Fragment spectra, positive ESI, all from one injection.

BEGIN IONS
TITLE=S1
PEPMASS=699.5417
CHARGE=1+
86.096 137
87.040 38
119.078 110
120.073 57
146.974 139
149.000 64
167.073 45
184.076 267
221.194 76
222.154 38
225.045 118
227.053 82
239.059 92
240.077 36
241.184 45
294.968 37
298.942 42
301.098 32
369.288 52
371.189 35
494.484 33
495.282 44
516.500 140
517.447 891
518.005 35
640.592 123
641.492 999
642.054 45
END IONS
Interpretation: The ion is C37H77N2NaO6P+. This ion alone may not settle the call. Eluted at 23.1 min.

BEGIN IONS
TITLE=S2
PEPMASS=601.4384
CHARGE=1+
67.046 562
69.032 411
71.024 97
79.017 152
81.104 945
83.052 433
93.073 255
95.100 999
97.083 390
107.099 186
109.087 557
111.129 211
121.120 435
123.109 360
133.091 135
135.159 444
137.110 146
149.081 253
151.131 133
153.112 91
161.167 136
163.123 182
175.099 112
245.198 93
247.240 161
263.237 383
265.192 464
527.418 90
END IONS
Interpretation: No formula scored well. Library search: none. Eluted at 23.1 min.

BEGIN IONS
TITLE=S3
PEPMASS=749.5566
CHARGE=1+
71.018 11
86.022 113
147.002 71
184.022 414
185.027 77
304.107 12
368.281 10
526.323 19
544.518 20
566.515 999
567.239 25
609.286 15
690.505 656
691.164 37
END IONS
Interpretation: Ion C41H79N2NaO6P+, likely [M+Na]+ of C41H79N2O6P; structure open. Likely class: Sphingolipids. A better scan would help confirm this. Eluted at 23.1 min.

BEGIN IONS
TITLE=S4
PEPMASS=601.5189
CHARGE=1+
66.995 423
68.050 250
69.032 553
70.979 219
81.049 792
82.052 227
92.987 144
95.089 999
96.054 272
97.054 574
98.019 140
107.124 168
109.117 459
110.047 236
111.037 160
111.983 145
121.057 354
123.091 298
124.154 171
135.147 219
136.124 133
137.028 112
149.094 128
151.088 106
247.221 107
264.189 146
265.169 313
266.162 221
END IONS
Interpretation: Tentative composition C39H69O4+. Some main peaks are unassigned, so the spectrum may be mixed. Eluted at 23.1 min.

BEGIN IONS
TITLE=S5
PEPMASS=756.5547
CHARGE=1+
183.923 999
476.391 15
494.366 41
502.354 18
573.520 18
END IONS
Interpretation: Tentative composition C42H79NO8P+. A better scan would help confirm this. Some main peaks are unassigned, so the spectrum may be mixed. Eluted at 23.1 min.

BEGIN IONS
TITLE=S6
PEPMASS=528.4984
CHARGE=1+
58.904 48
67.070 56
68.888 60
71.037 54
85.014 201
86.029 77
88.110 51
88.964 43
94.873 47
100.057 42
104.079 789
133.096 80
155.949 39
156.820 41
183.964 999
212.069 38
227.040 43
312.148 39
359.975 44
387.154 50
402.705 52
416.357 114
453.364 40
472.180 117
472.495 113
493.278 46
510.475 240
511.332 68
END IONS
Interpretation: Tentative composition C32H66NO4+. Some main peaks are unassigned, so the spectrum may be mixed. Eluted at 23.1 min.

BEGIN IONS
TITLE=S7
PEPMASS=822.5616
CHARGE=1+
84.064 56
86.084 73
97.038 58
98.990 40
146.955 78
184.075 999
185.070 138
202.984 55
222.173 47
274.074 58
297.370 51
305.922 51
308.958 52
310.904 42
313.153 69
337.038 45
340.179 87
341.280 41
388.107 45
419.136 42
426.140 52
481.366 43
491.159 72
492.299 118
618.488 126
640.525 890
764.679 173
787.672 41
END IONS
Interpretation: Tentative composition C44H82NNaO9P+. A better scan would help confirm this. Eluted at 23.1 min.

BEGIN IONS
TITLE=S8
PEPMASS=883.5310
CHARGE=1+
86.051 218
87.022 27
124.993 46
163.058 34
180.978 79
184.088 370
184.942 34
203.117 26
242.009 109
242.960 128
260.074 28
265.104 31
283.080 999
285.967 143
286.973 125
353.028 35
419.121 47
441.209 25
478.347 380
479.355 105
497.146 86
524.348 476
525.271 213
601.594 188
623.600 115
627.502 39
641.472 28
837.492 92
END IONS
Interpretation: Tentatively the lipid PI 36:3 (C45H81O13P, [M+Na]+). A better scan would help confirm this. Eluted at 23.1 min.

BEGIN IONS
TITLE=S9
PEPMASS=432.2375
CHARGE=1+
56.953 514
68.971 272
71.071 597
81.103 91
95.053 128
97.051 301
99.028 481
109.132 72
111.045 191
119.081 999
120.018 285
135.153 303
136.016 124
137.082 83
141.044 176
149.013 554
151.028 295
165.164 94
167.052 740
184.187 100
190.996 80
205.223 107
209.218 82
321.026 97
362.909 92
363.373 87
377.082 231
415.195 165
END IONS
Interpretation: No formula scored well. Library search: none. Eluted at 23.1 min.

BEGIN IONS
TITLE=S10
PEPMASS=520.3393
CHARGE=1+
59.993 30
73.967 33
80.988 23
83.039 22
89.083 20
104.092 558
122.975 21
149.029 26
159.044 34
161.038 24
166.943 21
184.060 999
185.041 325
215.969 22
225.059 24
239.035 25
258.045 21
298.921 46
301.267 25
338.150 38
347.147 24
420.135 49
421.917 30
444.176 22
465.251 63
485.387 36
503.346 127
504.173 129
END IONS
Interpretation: The ion is C26H51NO7P+. A better scan would help confirm this. Eluted at 23.1 min.

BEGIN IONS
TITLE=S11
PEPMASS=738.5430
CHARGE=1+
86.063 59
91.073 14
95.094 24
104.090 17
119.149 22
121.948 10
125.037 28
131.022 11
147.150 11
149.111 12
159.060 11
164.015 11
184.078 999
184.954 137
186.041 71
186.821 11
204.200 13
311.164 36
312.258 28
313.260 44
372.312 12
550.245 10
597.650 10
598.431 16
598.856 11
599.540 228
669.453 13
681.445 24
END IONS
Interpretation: Tentative composition C42H77NO7P+. Some main peaks are unassigned, so the spectrum may be mixed. Eluted at 23.1 min.

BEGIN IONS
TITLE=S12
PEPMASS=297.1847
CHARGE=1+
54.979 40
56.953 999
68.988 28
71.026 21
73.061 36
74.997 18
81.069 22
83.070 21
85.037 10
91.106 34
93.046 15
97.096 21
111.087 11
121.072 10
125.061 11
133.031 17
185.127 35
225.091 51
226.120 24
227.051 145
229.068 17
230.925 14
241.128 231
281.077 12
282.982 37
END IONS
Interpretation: The ion is C20H25O2+. A better scan would help confirm this. Some main peaks are unassigned, so the spectrum may be mixed. Eluted at 23.2 min.

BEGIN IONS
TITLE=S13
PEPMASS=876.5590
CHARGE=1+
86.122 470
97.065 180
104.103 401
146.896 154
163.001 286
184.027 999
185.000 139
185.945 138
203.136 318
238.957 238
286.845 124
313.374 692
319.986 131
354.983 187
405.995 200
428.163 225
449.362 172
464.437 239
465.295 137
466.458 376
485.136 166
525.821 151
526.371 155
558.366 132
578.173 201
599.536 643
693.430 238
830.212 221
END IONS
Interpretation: Tentative composition C45H83NO13P+. This ion alone may not settle the call. Eluted at 23.1 min.

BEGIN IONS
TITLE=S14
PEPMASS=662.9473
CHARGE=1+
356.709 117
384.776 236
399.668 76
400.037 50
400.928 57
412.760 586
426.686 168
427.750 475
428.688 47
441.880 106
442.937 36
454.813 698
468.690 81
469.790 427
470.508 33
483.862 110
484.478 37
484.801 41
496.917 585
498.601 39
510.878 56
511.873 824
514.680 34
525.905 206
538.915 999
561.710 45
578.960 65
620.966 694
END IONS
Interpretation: Reads as inorganic or metal-containing ion. Eluted at 23.1 min.

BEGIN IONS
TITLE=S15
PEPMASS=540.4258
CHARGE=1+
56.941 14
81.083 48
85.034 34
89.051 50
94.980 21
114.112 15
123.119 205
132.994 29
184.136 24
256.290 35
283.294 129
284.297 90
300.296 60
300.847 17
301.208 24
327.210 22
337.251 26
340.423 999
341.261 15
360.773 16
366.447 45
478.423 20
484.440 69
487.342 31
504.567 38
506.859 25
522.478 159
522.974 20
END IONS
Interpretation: Tentative composition C31H58NO6+. Eluted at 23.1 min.

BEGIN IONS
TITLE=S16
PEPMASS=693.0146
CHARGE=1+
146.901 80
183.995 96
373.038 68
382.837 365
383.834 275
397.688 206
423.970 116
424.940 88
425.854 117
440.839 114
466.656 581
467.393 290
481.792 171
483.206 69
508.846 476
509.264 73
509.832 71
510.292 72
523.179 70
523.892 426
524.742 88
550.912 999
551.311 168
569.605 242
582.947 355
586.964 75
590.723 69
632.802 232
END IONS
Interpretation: Reads as inorganic or metal-containing ion. Eluted at 23.1 min.

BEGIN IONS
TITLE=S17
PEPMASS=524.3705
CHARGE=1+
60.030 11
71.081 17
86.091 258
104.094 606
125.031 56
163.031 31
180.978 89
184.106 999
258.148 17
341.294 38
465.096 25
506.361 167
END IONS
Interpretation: The ion is C26H55NO7P+. A better scan would help confirm this. Some main peaks are unassigned, so the spectrum may be mixed. Eluted at 23.1 min.

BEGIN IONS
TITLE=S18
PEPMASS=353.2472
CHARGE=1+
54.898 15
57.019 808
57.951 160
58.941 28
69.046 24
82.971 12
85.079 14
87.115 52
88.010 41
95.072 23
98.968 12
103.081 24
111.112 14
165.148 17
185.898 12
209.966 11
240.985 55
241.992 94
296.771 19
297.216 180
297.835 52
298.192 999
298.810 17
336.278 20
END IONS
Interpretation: The ion is C24H33O2+. A better scan would help confirm this. Some main peaks are unassigned, so the spectrum may be mixed. Eluted at 23.2 min.

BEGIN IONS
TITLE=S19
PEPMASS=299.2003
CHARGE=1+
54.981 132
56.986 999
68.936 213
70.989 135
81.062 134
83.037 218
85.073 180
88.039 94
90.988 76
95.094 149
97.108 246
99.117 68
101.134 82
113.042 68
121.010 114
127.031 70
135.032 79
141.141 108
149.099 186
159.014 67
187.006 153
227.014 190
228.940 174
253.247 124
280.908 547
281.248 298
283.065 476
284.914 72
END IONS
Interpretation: No formula scored well. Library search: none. Eluted at 23.0 min.

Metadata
Species: Homo sapiens
MS platform: Orbitrap Eclipse
Sample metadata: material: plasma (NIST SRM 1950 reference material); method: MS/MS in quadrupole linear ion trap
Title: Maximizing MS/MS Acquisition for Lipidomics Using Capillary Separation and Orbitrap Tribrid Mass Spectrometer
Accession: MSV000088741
